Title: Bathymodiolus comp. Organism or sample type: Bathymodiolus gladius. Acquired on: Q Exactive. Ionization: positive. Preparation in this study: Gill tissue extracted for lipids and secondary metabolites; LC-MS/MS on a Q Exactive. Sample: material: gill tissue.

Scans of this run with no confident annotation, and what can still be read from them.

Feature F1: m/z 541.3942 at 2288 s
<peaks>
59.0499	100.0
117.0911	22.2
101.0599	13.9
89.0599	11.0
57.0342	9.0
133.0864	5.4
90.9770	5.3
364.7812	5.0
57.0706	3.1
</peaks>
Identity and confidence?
Tentatively PPG (9), CC(O)COC(C)COC(C)COC(C)COC(C)COC(C)COC(C)COC(C)COC(C)CO (C27H56O10, [M+H]+). Likely class: Organooxygen compounds. Confidence 0.62.
Peaks:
  133.0864 C6H13O3+
  117.0911 C6H13O2+
  101.0599 C5H9O2+
  89.0599 C4H9O2+
  59.0499 C3H7O+
  57.0342 C3H5O+
Ranked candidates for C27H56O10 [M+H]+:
  PPG (9), CC(O)COC(C)COC(C)COC(C)COC(C)COC(C)COC(C)COC(C)COC(C)CO (0.62)
  none of these (0.38)

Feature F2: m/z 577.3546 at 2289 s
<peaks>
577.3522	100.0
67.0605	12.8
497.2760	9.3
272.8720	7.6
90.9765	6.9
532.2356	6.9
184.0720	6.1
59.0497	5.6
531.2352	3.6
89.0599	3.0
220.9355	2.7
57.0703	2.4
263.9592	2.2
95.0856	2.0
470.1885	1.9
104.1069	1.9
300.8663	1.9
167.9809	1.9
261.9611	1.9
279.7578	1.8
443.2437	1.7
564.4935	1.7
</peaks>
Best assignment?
Small ions: 104.1069 C5H14NO+, 95.0856 C7H11+, 89.0599 C4H9O2+, 59.0497 C3H7O+, 57.0703 C4H9+.

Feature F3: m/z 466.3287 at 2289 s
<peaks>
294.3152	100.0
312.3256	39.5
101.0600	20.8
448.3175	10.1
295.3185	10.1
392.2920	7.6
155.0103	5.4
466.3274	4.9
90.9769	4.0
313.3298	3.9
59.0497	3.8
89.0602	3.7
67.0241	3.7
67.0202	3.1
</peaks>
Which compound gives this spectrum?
Ion formula C23H49NO6P+; adduct and structure open.
